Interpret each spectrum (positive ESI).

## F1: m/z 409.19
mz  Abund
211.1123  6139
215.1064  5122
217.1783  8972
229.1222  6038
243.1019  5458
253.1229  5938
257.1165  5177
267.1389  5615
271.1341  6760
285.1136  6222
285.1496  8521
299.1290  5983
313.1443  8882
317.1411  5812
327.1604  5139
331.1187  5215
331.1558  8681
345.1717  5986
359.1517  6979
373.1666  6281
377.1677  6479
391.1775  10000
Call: Reads as calcium adduct ion (CaC17H36NO5Cl+). Eluted at 6.3 min.

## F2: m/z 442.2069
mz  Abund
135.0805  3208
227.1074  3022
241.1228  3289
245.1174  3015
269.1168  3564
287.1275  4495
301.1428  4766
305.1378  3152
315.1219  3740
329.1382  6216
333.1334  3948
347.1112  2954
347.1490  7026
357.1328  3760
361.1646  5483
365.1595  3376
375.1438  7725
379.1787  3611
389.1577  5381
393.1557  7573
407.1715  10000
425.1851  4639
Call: Fragments with one fitting formula: 135.0805 C9H11O+. No formula scored well. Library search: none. Eluted at 6.4 min.

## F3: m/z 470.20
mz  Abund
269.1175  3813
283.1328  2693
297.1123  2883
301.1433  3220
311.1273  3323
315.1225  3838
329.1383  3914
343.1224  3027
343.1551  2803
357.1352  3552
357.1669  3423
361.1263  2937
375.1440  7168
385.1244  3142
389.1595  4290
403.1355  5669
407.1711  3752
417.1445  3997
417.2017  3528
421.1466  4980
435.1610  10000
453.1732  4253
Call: No formula scored well. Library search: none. Eluted at 6.2 min.

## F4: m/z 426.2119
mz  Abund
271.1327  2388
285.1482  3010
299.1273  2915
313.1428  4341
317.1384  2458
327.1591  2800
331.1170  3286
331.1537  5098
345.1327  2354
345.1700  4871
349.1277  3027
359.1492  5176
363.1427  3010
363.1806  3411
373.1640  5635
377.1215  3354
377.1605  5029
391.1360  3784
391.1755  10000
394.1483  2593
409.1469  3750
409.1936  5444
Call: No formula scored well. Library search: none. Eluted at 6.4 min.

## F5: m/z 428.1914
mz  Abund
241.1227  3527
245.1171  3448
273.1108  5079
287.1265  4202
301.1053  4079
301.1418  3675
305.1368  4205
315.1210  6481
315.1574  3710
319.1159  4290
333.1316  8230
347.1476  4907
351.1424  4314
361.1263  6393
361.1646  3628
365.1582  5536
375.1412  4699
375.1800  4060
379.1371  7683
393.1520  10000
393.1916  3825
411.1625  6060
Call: No formula scored well. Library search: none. Eluted at 6.2 min.

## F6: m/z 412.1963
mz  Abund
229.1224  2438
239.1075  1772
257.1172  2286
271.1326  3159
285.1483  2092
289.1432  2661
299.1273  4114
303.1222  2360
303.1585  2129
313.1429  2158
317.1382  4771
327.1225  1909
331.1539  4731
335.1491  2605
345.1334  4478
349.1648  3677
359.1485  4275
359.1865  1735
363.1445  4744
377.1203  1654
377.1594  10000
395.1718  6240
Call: No formula scored well. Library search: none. Eluted at 6.2 min.

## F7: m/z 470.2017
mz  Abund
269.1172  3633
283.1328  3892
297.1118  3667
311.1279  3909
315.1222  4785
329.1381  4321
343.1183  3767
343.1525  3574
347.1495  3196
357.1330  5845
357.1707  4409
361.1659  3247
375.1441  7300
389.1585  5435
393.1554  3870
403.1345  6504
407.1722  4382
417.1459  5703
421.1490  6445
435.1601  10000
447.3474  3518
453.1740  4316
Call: No formula scored well. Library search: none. Eluted at 6.1 min.

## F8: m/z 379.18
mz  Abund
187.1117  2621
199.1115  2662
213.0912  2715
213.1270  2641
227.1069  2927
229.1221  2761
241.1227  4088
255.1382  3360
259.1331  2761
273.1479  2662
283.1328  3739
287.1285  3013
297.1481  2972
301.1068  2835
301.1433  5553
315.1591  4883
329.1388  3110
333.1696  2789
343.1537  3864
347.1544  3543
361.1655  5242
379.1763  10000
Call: Reads as calcium adduct ion (CaC16H34NO4Cl+). Eluted at 6.3 min.

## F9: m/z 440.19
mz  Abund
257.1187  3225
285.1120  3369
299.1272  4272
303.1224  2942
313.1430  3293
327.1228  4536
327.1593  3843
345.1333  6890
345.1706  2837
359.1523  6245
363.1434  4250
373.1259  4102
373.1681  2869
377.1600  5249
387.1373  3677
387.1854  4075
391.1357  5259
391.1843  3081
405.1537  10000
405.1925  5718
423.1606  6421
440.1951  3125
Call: No formula scored well. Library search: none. Eluted at 6.3 min.

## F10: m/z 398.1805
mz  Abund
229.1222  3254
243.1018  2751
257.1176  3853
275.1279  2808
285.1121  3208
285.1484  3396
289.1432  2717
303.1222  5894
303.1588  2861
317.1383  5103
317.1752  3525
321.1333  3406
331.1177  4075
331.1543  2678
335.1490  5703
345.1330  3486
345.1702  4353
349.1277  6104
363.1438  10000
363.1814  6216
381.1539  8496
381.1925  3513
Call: No formula scored well. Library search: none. Eluted at 6.2 min.

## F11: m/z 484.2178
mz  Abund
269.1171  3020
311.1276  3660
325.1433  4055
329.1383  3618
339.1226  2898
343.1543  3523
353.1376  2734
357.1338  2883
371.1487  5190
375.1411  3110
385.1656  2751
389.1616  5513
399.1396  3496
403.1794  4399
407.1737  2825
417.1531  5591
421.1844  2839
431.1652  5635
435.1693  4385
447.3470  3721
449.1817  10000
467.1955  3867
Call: No formula scored well. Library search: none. Eluted at 6.4 min.

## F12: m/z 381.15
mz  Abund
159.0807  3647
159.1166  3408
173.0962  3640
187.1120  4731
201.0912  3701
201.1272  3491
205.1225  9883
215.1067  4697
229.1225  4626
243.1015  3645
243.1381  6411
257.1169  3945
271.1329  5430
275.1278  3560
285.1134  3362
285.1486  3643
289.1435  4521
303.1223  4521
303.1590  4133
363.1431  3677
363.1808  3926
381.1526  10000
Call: Fragments with one fitting formula: 159.1166 C12H15+. No formula scored well. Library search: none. Eluted at 6.4 min.

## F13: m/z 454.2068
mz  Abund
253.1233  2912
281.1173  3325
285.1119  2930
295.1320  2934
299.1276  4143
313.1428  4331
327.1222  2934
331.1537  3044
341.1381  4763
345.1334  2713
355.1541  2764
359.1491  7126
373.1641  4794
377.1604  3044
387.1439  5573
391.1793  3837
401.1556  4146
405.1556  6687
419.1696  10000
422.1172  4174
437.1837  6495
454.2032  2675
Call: No formula scored well. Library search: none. Eluted at 6.3 min.

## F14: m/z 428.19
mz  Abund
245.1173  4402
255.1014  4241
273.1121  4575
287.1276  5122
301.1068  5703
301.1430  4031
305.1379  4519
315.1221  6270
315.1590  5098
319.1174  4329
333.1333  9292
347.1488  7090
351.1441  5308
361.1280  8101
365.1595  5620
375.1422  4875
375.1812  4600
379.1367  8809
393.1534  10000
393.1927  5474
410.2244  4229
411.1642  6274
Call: No formula scored well. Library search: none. Eluted at 6.4 min.

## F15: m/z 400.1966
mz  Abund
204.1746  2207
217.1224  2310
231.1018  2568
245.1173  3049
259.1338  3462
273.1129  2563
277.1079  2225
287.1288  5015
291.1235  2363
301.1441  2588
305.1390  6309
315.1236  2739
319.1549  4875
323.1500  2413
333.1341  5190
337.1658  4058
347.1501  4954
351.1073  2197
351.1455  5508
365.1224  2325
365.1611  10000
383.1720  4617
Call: No formula scored well. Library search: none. Eluted at 6.2 min.

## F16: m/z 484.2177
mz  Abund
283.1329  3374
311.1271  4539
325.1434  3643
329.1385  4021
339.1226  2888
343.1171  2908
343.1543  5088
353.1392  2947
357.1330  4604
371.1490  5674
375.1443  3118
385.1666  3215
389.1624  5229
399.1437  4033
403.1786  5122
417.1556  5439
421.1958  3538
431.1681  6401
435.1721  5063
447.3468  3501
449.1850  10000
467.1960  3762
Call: No formula scored well. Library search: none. Eluted at 6.2 min.

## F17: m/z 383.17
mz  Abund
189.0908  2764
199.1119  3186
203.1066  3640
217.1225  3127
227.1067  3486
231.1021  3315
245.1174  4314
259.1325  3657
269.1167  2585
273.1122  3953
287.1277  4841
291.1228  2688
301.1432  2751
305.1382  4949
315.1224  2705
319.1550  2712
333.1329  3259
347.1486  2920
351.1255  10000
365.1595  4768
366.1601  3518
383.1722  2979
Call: No formula scored well. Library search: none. Eluted at 6.2 min.

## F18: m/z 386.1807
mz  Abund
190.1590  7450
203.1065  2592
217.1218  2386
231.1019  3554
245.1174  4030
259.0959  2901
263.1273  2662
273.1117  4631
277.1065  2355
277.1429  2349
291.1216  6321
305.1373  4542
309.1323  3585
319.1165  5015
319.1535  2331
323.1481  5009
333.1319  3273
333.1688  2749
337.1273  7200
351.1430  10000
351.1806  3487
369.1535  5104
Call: No formula scored well. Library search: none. Eluted at 6.2 min.

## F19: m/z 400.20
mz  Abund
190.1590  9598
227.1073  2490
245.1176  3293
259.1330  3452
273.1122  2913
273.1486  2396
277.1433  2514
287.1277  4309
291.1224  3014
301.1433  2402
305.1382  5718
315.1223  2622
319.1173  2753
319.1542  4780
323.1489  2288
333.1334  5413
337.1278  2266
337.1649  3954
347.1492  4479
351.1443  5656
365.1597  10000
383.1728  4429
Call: No formula scored well. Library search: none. Eluted at 6.3 min.

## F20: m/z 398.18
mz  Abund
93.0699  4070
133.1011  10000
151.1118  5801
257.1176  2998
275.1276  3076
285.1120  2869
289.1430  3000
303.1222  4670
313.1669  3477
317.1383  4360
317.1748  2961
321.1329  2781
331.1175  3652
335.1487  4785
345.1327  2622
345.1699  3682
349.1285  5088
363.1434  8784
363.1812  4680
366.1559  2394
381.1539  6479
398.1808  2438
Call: Fragments with one fitting formula: 151.1118 C10H15O+, 133.1011 C10H13+, 93.0699 C7H9+. No formula scored well. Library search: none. Eluted at 6.1 min.

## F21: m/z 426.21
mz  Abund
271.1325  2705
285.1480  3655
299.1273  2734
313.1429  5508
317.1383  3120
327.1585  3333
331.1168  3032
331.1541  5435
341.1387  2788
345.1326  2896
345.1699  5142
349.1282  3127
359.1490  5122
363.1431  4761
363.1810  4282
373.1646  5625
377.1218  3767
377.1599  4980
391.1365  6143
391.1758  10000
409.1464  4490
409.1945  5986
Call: No formula scored well. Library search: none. Eluted at 6.3 min.

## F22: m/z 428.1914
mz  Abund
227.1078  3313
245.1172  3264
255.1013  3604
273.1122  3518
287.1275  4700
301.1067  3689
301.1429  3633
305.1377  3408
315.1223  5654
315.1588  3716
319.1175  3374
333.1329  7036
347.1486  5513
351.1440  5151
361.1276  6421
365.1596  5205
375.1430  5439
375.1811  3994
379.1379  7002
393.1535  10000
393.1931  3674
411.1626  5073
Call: No formula scored well. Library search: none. Eluted at 6.1 min.

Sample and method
Source given for the study: environmental samples
Instrument: Q Exactive
Preparation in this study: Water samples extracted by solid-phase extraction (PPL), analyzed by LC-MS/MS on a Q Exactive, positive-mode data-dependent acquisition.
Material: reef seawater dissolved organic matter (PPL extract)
Extract: solid-phase extraction (PPL)
Setting: coral reef, Moorea
Title: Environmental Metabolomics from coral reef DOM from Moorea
